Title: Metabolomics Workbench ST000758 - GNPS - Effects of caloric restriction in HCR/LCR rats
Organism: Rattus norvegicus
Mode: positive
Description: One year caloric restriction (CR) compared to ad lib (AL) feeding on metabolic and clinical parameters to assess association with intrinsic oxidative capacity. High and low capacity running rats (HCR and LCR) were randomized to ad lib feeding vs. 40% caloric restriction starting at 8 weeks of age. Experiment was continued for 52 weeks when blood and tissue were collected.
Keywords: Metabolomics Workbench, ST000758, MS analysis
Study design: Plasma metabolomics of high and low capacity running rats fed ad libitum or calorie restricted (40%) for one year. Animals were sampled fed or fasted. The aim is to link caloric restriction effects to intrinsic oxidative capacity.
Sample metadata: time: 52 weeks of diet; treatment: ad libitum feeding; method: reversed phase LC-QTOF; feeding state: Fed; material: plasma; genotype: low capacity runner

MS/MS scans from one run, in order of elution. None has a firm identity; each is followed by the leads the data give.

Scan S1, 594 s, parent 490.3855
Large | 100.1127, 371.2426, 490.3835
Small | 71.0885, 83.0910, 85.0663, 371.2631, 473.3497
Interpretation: Fragments with one fitting formula: 100.1127 C6H14N+, 85.0663 C5H9O+.

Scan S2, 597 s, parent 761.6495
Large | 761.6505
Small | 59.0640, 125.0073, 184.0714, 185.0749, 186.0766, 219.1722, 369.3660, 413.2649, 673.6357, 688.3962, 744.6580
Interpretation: Ion formula probably C43H90N2O6P+.

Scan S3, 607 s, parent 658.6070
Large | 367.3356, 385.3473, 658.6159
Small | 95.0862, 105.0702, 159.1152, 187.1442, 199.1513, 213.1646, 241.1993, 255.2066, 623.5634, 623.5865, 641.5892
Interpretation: Ion formula probably C43H80NO3+. This scan alone may not settle the call.

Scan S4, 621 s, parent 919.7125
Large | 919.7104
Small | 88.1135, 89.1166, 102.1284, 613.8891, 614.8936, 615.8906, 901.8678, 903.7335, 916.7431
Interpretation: Composition C57H100KO6+; not identified further. This ion alone may not settle the call.

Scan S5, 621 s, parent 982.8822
Large | 102.1280, 369.3498 [C27H45+], 965.7308
Small | 88.1124, 291.2301 [C19H31O2+], 575.4943, 614.4345, 657.4924, 663.5620 [C41H75O6+], 848.7359, 905.7057, 947.8254, 964.7582, 964.8976
Interpretation: Ion formula probably C63H116NO6+.

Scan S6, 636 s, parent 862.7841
Large | 862.7817 [precursor]
Small | 313.2743 [C19H37O3+], 535.4701 [C34H63O4+], 561.4854 [C36H65O4+], 563.5006 [C36H67O4+], 565.5178 [C36H69O4+], 575.5010 [C37H67O4+], 577.5179 [C37H69O4+], 579.5356 [C37H71O4+], 589.5141, 591.5289, 603.5287, 605.5480 [C39H73O4+], 845.7538 [C54H101O6+ (NH3 lost)]
Interpretation: Composition C54H104NO6+; not identified further. Class: Glycerolipids.

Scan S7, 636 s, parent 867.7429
Large | 867.7402 [precursor]
Small | 369.3521, 370.3482, 551.4989 [C33H68NaO4+], 563.5085 [C36H67O4+], 567.5327 [C36H71O4+], 568.5433, 577.5125, 578.5073, 579.5210, 584.5204, 593.5458 [C36H74NaO4+], 594.5504, 850.7852
Interpretation: Composition C54H100NaO6+; not identified further. Class: Glycerolipids. This ion alone may not settle the call.

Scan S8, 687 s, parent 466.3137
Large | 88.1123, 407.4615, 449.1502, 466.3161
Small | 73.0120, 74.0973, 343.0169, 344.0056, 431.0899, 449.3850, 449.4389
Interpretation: Fragments with one fitting formula: 88.1123 C5H14N+, 74.0973 C4H12N+.
